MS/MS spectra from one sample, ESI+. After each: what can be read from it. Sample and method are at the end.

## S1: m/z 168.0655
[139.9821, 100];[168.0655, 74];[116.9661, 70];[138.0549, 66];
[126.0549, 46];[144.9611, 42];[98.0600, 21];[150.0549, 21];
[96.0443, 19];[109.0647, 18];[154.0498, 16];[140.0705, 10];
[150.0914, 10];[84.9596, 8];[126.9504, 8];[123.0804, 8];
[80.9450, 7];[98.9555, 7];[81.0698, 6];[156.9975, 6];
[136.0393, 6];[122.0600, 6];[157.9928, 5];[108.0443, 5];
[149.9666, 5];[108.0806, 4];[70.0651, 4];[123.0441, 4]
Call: Composition C8H10NO3+; not identified further. Possibly formed in the source. Retention time: 1.5 min.

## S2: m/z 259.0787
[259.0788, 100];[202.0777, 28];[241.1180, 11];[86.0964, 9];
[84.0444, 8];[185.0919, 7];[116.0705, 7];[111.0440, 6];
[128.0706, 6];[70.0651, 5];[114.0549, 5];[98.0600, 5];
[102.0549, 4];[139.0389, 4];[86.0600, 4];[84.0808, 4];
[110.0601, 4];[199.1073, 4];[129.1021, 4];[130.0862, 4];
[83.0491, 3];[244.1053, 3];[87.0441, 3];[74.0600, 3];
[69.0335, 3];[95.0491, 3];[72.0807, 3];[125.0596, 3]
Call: Small ions: 128.0706 C6H10NO2+, 116.0705 C5H10NO2+, 114.0549 C5H8NO2+, 110.0601 C6H8NO+, 102.0549 C4H8NO2+, 98.0600 C5H8NO+, 95.0491 C6H7O+, 87.0441 C4H7O2+, 86.0600 C4H8NO+, 84.0808 C5H10N+, 84.0444 C4H6NO+, 83.0491 C5H7O+, 74.0600 C3H8NO+, 72.0807 C4H10N+, 70.0651 C4H8N+, 69.0335 C4H5O+. No confident formula. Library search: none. Retention time: 1.6 min.

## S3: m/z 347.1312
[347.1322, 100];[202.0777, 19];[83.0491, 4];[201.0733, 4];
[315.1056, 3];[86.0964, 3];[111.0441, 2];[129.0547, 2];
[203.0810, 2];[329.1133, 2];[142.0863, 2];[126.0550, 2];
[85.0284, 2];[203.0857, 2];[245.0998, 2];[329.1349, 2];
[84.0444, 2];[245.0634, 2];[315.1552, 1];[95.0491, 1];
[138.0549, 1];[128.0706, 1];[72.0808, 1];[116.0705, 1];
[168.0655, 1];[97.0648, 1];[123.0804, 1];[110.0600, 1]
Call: Mass differences fit CH4O to 315.1056, C6H10O4 to 201.0733. Small ions: 168.0655 C8H10NO3+, 142.0863 C7H12NO2+, 138.0549 C7H8NO2+, 129.0547 C6H9O3+, 128.0706 C6H10NO2+, 126.0550 C6H8NO2+, 116.0705 C5H10NO2+, 111.0441 C6H7O2+, 110.0600 C6H8NO+, 97.0648 C6H9O+, 95.0491 C6H7O+, 86.0964 C5H12N+, 85.0284 C4H5O2+, 84.0444 C4H6NO+, 83.0491 C5H7O+, 72.0808 C4H10N+. No confident formula. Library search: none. Retention time: 1.6 min.

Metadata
Mass spectrometer: Orbitrap Exploris 120
Preparation in this study: Positive mode LC-MS/MS on an Orbitrap Exploris 120, data-dependent MS2 acquisition.
Method: positive mode, MS2, Orbitrap Exploris 120
Material: marine dissolved organic matter
Data set: DOM Interlab LCMS Study - Lab 19
Tags: Marine DOM, Algal Extract, Interlab LCMS Study
